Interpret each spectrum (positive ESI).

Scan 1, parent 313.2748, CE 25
81.0708 / 27 [C6H9+]
83.0866 / 25 [C6H11+]
85.1020 / 14 [C6H13+]
90.9774 / 19
93.0713 / 8 [C7H9+]
95.0864 / 39 [C7H11+]
97.1023 / 22 [C7H13+]
109.1017 / 27 [C8H13+]
111.1176 / 11 [C8H15+]
119.0861 / 8 [C9H11+]
121.1017 / 12 [C9H13+]
123.1174 / 16 [C9H15+]
127.1126 / 11 [C8H15O+]
133.1023 / 7 [C10H13+]
135.1175 / 14 [C10H15+]
139.1121 / 9 [C9H15O+]
141.1279 / 12 [C9H17O+]
147.1177 / 10 [C11H15+]
161.1331 / 9 [C12H17+]
164.9218 / 12
179.1435 / 11
217.1961 / 11 [C16H25+]
235.2063 / 13
245.2265 / 9
271.2275 / 54
277.2164 / 28
295.2272 / 30
313.2745 / 100 [precursor]
Assignment: Composition C19H37O3+; not identified further. The spectrum may be mixed. Retention 4.5 min.

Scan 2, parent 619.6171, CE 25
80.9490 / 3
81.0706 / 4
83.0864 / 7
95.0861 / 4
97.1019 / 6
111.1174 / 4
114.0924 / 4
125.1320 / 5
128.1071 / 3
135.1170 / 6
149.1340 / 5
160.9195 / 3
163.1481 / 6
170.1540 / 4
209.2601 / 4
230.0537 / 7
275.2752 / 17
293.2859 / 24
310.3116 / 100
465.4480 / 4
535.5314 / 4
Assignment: Tentative composition C40H79N2O2+. Retention 4.6 min.

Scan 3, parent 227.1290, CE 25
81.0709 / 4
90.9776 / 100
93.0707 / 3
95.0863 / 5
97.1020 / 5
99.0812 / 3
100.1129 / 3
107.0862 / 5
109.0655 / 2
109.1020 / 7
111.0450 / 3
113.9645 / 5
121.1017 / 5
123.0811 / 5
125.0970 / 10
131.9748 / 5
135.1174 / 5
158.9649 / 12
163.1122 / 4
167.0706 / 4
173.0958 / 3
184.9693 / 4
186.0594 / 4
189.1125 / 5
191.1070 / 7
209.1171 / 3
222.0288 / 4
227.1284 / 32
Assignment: Tentative composition C12H19O4+. Some main peaks are unassigned, so the spectrum may be mixed. The spectrum may be mixed. Retention 4.6 min.

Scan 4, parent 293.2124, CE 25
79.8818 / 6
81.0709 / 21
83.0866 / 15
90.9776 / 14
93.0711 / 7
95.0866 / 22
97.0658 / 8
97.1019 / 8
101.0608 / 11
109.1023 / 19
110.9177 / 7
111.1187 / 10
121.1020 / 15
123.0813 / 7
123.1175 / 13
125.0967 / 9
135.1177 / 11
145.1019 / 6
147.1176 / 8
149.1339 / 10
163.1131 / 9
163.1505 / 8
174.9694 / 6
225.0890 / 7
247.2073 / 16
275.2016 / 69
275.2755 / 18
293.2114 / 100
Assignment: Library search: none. Formula: undetermined. Fragments with one fitting formula: 163.1131 C11H15O+, 149.1339 C11H17+, 147.1176 C11H15+, 145.1019 C11H13+, 135.1177 C10H15+, 125.0967 C8H13O+, 123.1175 C9H15+, 123.0813 C8H11O+, 121.1020 C9H13+, 109.1023 C8H13+, 101.0608 C5H9O2+, 97.1019 C7H13+, 97.0658 C6H9O+, 95.0866 C7H11+, 93.0711 C7H9+, 83.0866 C6H11+, 81.0709 C6H9+. The spectrum may be mixed. Retention 4.6 min.

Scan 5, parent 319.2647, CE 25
81.0708 / 13 [C6H9+]
90.9783 / 8
107.0862 / 9 [C8H11+]
120.9885 / 8
121.1020 / 20 [C9H13+]
135.1189 / 8 [C10H15+]
147.1178 / 10 [C11H15+]
163.1490 / 9 [C12H19+]
164.9218 / 25
177.1652 / 9 [C13H21+]
203.1802 / 10 [C15H23+]
245.2272 / 13
269.2279 / 14 [C20H29+]
287.2388 / 22 [C20H31O+]
319.2651 / 100 [precursor]
Assignment: Tentative composition C21H35O2+. Retention 4.6 min.

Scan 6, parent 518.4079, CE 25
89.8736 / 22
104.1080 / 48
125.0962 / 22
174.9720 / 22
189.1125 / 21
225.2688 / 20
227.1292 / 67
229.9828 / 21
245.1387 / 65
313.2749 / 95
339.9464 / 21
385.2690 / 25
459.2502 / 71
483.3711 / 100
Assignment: Tentative composition C28H56NO7+. This spectrum alone may not be enough to confirm it. Retention 4.6 min.

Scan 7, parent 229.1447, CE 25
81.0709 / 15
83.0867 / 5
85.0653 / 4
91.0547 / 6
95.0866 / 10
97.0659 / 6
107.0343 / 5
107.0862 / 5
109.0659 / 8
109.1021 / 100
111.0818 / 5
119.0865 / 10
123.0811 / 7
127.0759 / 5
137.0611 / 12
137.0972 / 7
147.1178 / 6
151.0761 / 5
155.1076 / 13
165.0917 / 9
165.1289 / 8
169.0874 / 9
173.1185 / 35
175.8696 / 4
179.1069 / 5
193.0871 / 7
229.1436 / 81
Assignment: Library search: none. Ranked ion formulas (unconfirmed): C12H21O4+ 0.76. Top candidate: [M+H]+ of C12H20O4. If C12H21O4+: main product ions: 173.1185 C9H17O3+, 169.0874 C9H13O3+, 165.1289 C11H17O+, 165.0917 C10H13O2+, 155.1076 C9H15O2+, 151.0761 C9H11O2+, 147.1178 C11H15+, 137.0972 C9H13O+, 127.0759 C7H11O2+, 123.0811 C8H11O+, 119.0865 C9H11+, 111.0818 C7H11O+, 109.1021 C8H13+, 109.0659 C7H9O+, 107.0862 C8H11+, 107.0343 C3H7O4+, 97.0659 C6H9O+, 95.0866 C7H11+, 91.0547 C7H7+, 85.0653 C5H9O+, 83.0867 C6H11+, 81.0709 C6H9+. Retention 4.6 min.

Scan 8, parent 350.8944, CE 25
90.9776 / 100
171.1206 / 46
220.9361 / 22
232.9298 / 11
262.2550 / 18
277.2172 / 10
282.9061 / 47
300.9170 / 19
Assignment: Reads as inorganic or metal-containing ion. Retention 4.7 min.

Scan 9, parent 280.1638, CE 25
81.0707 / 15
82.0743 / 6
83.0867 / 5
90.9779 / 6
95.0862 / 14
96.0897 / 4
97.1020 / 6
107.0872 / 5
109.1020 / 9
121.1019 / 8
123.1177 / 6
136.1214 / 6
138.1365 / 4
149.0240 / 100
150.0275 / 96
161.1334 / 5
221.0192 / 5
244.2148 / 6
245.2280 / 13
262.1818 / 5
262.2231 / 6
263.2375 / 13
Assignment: Ion C16H23O4+, likely [M+H]+ of C16H22O4; structure open. Class: Benzene and substituted derivatives. What was isolated is the M+1 isotope of that ion. The spectrum may be mixed. Retention 4.7 min.

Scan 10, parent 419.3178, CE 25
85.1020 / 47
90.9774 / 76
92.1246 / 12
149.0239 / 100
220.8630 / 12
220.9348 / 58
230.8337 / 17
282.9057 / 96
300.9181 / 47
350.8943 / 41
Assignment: Ion C26H43O4+, likely [M+H]+ of C26H42O4; structure open. Some main peaks are unassigned, so the spectrum may be mixed. Retention 4.7 min.

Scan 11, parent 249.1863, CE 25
81.0710 / 11 [C6H9+]
93.0709 / 18 [C7H9+]
95.0859 / 23 [C7H11+]
105.0702 / 14 [C8H9+]
107.0865 / 14 [C8H11+]
109.1020 / 15 [C8H13+]
121.1018 / 17 [C9H13+]
123.0816 / 13 [C8H11O+]
123.1174 / 11 [C9H15+]
133.1018 / 13 [C10H13+]
135.1178 / 14 [C10H15+]
147.1176 / 14 [C11H15+]
151.1124 / 19 [C10H15O+]
161.0972 / 28 [C11H13O+]
161.1337 / 11 [C12H17+]
180.8953 / 21
189.0258 / 10
203.1805 / 29 [C15H23+]
221.1907 / 39
226.0008 / 12
229.7433 / 10
231.1752 / 21
231.2104 / 15
249.1863 / 100 [precursor]
Assignment: Composition C16H25O2+; not identified further. Retention 4.7 min.

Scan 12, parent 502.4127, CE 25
88.1132 / 15
109.1022 / 21 [C8H13+]
121.9972 / 12
144.8719 / 16
173.1163 / 13
220.9345 / 14
229.1447 / 44 [C12H21O4+]
230.9328 / 12
313.2742 / 85
386.8641 / 12
467.3775 / 100 [C28H51O5+]
Assignment: Tentative composition C28H56NO6+. Retention 4.7 min.

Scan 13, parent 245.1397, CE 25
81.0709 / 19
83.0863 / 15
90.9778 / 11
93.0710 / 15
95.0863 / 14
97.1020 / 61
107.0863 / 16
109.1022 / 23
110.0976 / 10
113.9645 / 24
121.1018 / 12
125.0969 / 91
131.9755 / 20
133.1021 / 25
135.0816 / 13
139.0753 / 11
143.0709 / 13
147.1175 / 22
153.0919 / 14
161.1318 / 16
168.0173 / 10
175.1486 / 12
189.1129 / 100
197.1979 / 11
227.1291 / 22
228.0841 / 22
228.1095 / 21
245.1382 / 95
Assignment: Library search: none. Formula: undetermined. Fragments with one fitting formula: 125.0969 C8H13O+, 121.1018 C9H13+, 110.0976 C7H12N+, 109.1022 C8H13+, 107.0863 C8H11+, 97.1020 C7H13+, 95.0863 C7H11+, 93.0710 C7H9+, 83.0863 C6H11+, 81.0709 C6H9+. The spectrum may be mixed. Retention 4.7 min.

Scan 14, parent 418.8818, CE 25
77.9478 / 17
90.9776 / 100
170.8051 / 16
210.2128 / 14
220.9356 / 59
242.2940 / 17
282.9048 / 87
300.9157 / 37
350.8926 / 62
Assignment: Reads as inorganic or metal-containing ion. The spectrum may be mixed. Retention 4.7 min.

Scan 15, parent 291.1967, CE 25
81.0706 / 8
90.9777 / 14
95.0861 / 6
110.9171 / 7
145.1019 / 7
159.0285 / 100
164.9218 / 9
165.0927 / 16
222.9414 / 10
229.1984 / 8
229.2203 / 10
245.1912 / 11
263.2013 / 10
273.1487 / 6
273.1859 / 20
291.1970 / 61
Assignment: Composition C18H27O3+; not identified further. This ion alone may not settle the call. Retention 4.8 min.

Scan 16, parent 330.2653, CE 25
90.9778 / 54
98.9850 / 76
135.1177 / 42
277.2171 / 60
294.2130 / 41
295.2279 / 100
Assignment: Ion C18H36NO4+, likely [M+NH4]+ of C18H32O4; structure open. The spectrum may be mixed. Retention 4.8 min.

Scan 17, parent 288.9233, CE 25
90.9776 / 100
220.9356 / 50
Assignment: Reads as inorganic or metal-containing ion. Retention 4.8 min.

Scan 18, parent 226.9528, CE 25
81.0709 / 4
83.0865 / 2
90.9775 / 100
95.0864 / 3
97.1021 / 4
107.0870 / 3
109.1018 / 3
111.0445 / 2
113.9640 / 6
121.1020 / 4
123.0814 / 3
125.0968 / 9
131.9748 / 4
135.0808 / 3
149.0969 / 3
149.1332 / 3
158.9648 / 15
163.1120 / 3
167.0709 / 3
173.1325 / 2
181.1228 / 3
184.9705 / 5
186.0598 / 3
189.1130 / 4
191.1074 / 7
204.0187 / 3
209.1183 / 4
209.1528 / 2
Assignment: Reads as salt cluster ion (C3HO4F3Na3+). The spectrum may be mixed. Retention 4.8 min.

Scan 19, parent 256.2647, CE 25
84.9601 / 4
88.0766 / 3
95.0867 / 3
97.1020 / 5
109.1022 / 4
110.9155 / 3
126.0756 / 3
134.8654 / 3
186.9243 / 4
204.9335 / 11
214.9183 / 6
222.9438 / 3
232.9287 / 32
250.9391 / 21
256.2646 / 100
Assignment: Reads as inorganic or metal-containing ion. The spectrum may be mixed. Retention 4.8 min.

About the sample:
Organism or sample type: Mus musculus
MS platform: Thermo Q Exactive Plus Orbitrap
Method: positive mode, reversed phase C18
Genotype: wild type
Treatment: high-fat diet
Material: liver
Time: 16 weeks
Sample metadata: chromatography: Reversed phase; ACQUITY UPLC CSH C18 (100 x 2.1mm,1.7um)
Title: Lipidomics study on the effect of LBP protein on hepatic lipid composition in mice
